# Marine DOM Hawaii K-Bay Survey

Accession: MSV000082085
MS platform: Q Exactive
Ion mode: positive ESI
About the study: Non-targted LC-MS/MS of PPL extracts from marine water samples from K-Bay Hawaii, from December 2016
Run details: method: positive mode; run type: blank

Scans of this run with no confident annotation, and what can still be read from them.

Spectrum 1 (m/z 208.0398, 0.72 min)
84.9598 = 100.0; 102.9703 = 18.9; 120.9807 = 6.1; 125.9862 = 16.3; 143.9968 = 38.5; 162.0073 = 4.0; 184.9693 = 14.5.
Reads as inorganic or metal-containing ion. Estimated probability 0.80.

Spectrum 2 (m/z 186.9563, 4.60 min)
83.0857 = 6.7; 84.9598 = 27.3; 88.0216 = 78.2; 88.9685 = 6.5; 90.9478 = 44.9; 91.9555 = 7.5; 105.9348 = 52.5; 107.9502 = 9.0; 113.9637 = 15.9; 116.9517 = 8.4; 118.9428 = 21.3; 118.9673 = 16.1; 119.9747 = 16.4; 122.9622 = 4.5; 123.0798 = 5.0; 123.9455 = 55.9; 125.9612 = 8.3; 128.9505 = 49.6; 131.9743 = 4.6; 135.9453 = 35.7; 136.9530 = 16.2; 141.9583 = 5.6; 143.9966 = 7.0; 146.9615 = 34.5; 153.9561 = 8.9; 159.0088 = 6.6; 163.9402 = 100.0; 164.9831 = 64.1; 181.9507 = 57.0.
Reads as inorganic or metal-containing ion. Estimated probability 0.80.

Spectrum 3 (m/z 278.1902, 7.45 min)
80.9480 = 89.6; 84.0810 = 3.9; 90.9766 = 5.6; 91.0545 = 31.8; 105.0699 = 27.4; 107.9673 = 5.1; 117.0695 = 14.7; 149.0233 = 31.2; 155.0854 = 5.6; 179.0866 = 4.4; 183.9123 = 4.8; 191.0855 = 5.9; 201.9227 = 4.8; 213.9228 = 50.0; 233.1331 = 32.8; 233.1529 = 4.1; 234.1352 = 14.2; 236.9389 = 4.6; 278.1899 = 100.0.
The ion is C20H24N+.

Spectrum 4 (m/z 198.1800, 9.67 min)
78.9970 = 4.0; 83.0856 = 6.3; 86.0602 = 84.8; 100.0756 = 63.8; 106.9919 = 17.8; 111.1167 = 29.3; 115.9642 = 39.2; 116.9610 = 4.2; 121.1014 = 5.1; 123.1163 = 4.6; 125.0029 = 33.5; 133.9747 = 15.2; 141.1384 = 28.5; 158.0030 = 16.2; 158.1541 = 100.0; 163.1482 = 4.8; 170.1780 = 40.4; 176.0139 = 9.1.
No formula scored well. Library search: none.

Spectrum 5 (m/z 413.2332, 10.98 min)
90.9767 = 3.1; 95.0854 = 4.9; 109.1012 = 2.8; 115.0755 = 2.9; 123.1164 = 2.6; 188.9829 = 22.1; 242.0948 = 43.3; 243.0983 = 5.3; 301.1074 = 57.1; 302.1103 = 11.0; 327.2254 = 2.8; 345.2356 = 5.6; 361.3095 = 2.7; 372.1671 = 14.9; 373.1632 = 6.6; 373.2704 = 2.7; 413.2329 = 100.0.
Tentative composition C20H38NaO5S+. Estimated probability 0.73.
Structure candidates for C20H38O5S [M+Na]+, most likely first: CCCCC(CC)COC(=O)CS(=O)CC(=O)OCC(CC)CCCC (in silico), p=11%; not listed, p=89%
Annotated peaks: 95.0854 = C7H11+; 109.1012 = C8H13+; 115.0755 = C6H11O2+; 123.1164 = C9H15+; 188.9829 = C4H6NaO5S+; 301.1074 = C12H22NaO5S+; 413.2329 = precursor

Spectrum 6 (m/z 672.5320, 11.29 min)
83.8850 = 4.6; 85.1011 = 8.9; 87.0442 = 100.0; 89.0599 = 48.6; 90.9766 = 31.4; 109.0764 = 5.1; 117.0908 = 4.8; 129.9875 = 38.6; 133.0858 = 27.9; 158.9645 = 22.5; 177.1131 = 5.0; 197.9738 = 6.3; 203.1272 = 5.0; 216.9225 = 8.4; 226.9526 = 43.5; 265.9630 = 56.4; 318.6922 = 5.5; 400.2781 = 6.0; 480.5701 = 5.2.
No formula scored well. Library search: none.

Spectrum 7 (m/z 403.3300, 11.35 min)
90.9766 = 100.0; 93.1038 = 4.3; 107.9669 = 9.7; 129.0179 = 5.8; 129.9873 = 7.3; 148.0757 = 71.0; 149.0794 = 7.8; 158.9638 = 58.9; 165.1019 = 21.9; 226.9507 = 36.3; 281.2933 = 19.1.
Tentative composition C25H43N2O2+. A better scan would help confirm this. Some main peaks are unassigned, so the spectrum may be mixed.

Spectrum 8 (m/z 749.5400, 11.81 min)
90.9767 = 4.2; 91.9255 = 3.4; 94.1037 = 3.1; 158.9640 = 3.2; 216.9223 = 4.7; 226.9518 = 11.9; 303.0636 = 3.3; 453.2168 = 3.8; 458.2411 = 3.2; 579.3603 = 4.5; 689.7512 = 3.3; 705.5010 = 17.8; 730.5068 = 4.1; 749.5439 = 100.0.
The ion is C38H78NaO12+. Another ion of the same compound would help confirm this.

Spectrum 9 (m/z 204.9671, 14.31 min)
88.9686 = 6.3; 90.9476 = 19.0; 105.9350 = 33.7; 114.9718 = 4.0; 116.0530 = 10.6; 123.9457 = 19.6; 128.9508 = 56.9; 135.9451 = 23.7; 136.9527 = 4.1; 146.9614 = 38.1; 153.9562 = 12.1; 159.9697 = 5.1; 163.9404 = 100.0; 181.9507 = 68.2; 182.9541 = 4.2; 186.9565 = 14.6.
Reads as inorganic or metal-containing ion. Estimated probability 0.80.
